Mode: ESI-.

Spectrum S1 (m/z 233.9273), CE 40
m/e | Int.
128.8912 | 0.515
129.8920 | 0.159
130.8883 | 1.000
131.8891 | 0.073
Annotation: Reads as inorganic or metal-containing ion. (p = 0.65) The spectrum may be mixed. RT = 440 s

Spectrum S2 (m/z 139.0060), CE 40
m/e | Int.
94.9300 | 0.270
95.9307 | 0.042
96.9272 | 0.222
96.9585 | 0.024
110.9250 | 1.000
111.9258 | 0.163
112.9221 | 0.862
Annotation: Reads as inorganic or metal-containing ion. (p = 0.80) The spectrum may be mixed. RT = 440 s

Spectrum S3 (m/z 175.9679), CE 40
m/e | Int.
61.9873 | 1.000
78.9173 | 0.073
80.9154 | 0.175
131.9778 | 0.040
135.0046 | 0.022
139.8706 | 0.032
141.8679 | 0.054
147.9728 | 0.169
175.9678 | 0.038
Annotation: Reads as inorganic or metal-containing ion. (p = 0.80) The spectrum may be mixed. RT = 440 s

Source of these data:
Organism: Homo sapiens
MS platform: Thermo Orbitrap Exploris 120
Method: negative ion mode, C18
Material: whole blood
Sample: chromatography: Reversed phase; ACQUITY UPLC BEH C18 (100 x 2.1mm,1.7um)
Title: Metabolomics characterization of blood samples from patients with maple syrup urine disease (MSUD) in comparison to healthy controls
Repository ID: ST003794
